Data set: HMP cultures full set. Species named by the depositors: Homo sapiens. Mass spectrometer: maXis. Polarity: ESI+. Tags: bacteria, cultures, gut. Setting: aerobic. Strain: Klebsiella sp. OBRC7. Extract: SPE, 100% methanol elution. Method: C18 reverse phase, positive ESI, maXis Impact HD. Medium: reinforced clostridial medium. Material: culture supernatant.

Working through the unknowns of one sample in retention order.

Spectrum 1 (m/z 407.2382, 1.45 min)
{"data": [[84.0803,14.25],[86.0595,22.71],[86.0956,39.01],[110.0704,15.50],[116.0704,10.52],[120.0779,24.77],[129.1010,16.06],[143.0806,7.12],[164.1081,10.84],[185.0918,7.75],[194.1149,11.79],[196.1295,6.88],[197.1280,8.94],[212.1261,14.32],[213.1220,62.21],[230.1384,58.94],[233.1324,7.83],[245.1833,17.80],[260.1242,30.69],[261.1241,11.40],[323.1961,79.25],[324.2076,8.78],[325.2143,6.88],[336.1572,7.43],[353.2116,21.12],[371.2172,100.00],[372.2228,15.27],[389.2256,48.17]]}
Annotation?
Tentative composition C18H35N2O8+.
Peak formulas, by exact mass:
84.0803: C5H10N+
86.0595: C4H8NO+
86.0956: C5H12N+
116.0704: C5H10NO2+
143.0806: C6H11N2O2+
185.0918: C8H13N2O3+
197.1280: C10H17N2O2+
212.1261: C11H18NO3+ (loss of C7H17NO5)
213.1220: C10H17N2O3+ (loss of C8H18O5)
230.1384: C11H20NO4+ (loss of C7H15NO4)
323.1961: C17H27N2O4+ (loss of CH8O4)
371.2172: C18H31N2O6+ (loss of 2 H2O)
389.2256: C18H33N2O7+ (loss of H2O)

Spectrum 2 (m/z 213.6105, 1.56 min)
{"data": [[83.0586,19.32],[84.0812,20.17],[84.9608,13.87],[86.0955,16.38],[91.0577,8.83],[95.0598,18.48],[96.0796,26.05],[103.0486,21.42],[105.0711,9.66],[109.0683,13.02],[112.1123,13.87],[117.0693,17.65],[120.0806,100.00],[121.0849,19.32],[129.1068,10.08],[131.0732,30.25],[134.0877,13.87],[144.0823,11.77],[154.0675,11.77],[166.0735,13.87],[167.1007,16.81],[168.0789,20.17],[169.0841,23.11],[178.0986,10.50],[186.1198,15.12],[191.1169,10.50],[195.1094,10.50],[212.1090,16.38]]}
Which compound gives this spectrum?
Formula: undetermined. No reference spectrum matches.

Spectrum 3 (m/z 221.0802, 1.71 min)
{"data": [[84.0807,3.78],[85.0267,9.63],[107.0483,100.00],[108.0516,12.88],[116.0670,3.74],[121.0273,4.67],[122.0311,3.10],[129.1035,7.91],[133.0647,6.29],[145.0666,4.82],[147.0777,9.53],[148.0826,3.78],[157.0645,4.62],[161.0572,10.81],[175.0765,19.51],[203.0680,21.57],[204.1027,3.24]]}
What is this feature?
Ion C12H13O4+, likely [M+H]+ of C12H12O4; structure open. A better scan would help confirm this.
Peak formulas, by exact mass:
107.0483: C7H7O+ (loss of C5H6O3)
121.0273: C7H5O2+ (loss of C5H8O2)
133.0647: C9H9O+ (loss of C3H4O3)
157.0645: C11H9O+ (loss of CH2O2 + H2O)

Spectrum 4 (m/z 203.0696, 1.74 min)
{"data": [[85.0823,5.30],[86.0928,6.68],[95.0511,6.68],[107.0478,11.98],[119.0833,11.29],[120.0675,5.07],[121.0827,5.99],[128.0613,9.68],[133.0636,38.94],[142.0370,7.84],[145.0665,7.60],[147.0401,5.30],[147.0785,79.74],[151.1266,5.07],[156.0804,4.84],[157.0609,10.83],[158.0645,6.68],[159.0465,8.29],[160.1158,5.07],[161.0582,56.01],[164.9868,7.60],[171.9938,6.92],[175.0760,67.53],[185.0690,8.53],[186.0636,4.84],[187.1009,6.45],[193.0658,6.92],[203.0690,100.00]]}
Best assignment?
Ion formula C12H11O3+; adduct and structure open.
Peak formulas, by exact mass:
107.0478: C7H7O+ (loss of C5H4O2)
128.0613: C10H8+•
133.0636: C9H9O+ (loss of C3H2O2)
161.0582: C10H9O2+ (loss of C2H2O)
175.0760: C11H11O2+ (loss of CO)
203.0690: C12H11O3+ (precursor)

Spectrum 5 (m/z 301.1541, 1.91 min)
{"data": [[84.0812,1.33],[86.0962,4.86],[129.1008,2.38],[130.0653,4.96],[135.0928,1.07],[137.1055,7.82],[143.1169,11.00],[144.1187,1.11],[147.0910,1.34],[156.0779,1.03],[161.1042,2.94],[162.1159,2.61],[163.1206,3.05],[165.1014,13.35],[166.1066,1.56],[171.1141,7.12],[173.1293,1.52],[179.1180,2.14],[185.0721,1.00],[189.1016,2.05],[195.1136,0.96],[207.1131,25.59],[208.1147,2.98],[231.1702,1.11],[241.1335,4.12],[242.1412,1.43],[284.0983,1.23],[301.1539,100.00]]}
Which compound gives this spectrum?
Ion C17H21N2O3+, likely [M+H]+ of C17H20N2O3; structure open.
Peak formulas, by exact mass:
84.0812: C5H10N+
86.0962: C5H12N+
130.0653: C9H8N+ (loss of C8H13NO3)
143.1169: C7H15N2O+ (loss of C10H6O2)
147.0910: C9H11N2+ (loss of C8H10O3)
162.1159: C10H14N2+•
165.1014: C9H13N2O+ (loss of C8H8O2)
179.1180: C10H15N2O+ (loss of C7H6O2)
189.1016: C11H13N2O+ (loss of C6H8O2)
207.1131: C11H15N2O2+ (loss of C6H6O)
241.1335: C15H17N2O+ (loss of C2H4O2)

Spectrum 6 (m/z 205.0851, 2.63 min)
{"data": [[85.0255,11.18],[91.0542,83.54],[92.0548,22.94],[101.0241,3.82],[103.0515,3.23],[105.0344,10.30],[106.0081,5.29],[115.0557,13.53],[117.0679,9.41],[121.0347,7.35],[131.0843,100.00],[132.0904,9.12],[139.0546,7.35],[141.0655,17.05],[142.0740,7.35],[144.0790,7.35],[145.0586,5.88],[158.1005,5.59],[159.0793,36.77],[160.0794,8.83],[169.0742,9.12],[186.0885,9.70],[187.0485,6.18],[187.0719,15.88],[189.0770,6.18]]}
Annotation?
Ion C12H13O3+, likely [M+H]+ of C12H12O3; structure open.
Peak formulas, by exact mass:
91.0542: C7H7+ (loss of C5H6O3)
105.0344: C7H5O+ (loss of C5H8O2)
131.0843: C10H11+ (loss of C2H2O3)
139.0546: C11H7+ (loss of CH6O3)
159.0793: C11H11O+ (loss of CH2O2)

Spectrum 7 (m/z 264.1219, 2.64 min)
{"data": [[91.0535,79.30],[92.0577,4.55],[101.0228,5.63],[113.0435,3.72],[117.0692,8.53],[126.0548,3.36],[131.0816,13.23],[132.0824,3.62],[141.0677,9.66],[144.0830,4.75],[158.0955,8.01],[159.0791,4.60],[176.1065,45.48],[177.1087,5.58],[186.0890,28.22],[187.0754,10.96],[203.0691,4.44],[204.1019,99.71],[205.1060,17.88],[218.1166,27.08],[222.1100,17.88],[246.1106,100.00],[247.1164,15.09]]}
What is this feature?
Likely 5-acetamido-4-oxo-6-phenylhexanoic acid, CC(=O)NC(Cc1ccccc1)C(=O)CCC(=O)O (C14H17NO4, [M+H]+).
Possible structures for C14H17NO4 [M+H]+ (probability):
5-acetamido-4-oxo-6-phenylhexanoic acid, CC(=O)NC(Cc1ccccc1)C(=O)CCC(=O)O, p=71%
something else, p=29%
Peak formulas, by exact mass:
91.0535: C7H7+ benzyl/tropylium
101.0228: C4H5O3+ (*C(=O)CCC(=O)O)
117.0692: C9H9+ (loss of C5H9NO4)
158.0955: C11H12N+ (loss of C3H6O4)
159.0791: C11H11O+ (loss of C3H7NO3)
176.1065: C11H14NO+ (loss of C3H4O3)
187.0754: C12H11O2+ (loss of C2H7NO2)
203.0691: C12H11O3+ (loss of C2H7NO)
204.1019: C12H14NO2+ (*CC(=O)C(Cc1ccccc1)NC(C)=O)
218.1166: C13H16NO2+ (loss of CH2O2)
246.1106: C14H16NO3+ (loss of H2O)

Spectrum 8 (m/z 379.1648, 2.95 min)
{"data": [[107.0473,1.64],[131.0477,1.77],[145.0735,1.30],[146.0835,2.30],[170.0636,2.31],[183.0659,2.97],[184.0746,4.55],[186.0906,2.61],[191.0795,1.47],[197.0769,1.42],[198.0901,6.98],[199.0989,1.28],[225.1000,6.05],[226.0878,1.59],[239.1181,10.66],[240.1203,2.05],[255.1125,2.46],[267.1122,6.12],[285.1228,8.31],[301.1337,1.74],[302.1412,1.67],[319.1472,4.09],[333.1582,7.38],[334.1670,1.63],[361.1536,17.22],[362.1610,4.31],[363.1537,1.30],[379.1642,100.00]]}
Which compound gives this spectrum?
Ion C22H23N2O4+, likely [M+H]+ of C22H22N2O4; structure open.
Peak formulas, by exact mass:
131.0477: C9H7O+
146.0835: C9H10N2+•
183.0659: C9H11O4+ (loss of C13H12N2)
184.0746: C12H10NO+ (loss of C10H13NO3)
186.0906: C12H12NO+ (loss of C10H11NO3)
191.0795: C10H11N2O2+ (loss of C12H12O2)
198.0901: C13H12NO+ (loss of C9H11NO3)
225.1000: C14H13N2O+ (loss of C8H10O3)
239.1181: C15H15N2O+ (loss of C7H8O3)
255.1125: C15H15N2O2+ (loss of C7H8O2)
267.1122: C16H15N2O2+ (loss of C6H8O2)
285.1228: C16H17N2O3+ (loss of C6H6O)
301.1337: C20H17N2O+ (loss of C2H6O3)
333.1582: C21H21N2O2+ (loss of CH2O2)
361.1536: C22H21N2O3+ (loss of H2O)
362.1610: C22H22N2O3+•
379.1642: C22H23N2O4+ (precursor)
